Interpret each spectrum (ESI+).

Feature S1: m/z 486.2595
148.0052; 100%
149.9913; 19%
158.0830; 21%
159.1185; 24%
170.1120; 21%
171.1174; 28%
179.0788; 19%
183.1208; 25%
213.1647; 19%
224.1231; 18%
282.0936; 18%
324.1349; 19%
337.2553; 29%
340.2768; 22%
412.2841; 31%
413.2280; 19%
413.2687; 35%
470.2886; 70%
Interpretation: Low-mass fragments fit 171.1174 C13H15+. tR 272 s.

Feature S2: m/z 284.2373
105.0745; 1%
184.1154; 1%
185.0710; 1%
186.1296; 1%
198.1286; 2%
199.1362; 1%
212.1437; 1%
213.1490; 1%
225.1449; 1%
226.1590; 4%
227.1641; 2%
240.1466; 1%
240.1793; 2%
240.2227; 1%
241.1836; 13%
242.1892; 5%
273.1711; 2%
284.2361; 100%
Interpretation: Tentative formulas, best first: C20H30N+ 0.78. Top candidate: [M+H]+ of C20H29N. Assuming C20H30N+: assigned ions: 226.1590 C16H20N+, 212.1437 C15H18N+, 198.1286 C14H16N+. tR 286 s.

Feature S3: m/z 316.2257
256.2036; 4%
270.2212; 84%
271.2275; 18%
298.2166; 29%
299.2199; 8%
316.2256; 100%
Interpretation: Likely formula C20H29NO2 ([M+H]+, ion C20H30NO2+). Estimated probability 0.80. tR 291 s.
Peak assignments: 270.2212 C19H28N+; 298.2166 C20H28NO+; 316.2256 C20H30NO2+ (precursor)

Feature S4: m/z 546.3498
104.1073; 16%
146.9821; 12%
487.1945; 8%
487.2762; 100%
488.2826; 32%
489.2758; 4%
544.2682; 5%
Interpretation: A weak lead: LPC 18:0, C26H54NO7P, [M+Na]+. This scan alone may not settle the call. Estimated probability 0.55. tR 311 s.
Peak assignments: 104.1073 C5H14NO+; 146.9821 C2H5NaO4P+; 487.2762 C23H45NaO7P+

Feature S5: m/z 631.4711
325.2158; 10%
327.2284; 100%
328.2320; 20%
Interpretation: Tentative composition C40H64NaO4+. Estimated probability 0.72. tR 398 s.
Peak assignments: 327.2284 C20H32NaO2+

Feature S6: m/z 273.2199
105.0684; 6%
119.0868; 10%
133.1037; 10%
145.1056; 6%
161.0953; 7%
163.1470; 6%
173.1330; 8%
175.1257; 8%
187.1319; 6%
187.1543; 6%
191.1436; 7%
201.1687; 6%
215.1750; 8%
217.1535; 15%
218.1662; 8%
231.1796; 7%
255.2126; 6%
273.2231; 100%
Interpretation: Ion formula C19H29O+; adduct and structure open. tR 408 s.

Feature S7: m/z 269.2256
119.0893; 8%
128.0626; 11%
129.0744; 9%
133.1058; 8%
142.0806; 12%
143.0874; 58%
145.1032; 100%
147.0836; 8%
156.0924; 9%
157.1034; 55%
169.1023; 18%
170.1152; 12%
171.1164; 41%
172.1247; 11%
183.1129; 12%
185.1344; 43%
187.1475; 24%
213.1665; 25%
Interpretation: Low-mass fragments fit 171.1164 C13H15+, 169.1023 C13H13+. tR 418 s.

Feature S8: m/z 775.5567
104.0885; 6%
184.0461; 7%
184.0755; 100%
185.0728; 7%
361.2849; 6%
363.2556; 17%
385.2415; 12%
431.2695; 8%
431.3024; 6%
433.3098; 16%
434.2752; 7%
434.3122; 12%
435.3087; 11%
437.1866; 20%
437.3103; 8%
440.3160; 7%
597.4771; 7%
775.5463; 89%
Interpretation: Tentative composition C41H80N2O9P+. tR 471 s.
Peak assignments: 184.0755 C12H10NO+; 431.2695 C21H40N2O5P+; 433.3098 C23H46O5P+

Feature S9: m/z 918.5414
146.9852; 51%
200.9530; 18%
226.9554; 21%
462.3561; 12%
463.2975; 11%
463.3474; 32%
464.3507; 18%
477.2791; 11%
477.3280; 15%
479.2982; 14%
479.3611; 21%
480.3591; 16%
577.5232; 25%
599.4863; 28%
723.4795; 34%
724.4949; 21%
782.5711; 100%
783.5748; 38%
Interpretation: Tentative composition C48H82NNaO12P+. Another ion of the same compound would help confirm this. Estimated probability 0.63. tR 505 s.
Peak assignments: 146.9852 C4H4O4P+; 200.9530 C3NNaO8+•; 226.9554 C2H5NaO9P+

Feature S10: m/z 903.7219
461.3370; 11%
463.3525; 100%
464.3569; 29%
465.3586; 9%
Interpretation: Tentative composition C60H96NaO4+. Estimated probability 0.85. tR 510 s.
Peak assignments: 461.3370 C30H46NaO2+; 463.3525 C30H48NaO2+

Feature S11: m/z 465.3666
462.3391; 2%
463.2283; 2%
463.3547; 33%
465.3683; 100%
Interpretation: Tentative formulas, best first: C27H49N2O4+ 0.43. tR 528 s.

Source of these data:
Source given for the study: animalia
Mass spectrometer: maXis
Preparation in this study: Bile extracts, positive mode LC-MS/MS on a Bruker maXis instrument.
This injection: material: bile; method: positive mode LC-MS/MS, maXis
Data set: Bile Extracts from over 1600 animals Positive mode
Tags: Bile Acids, Animals, Bile Salts
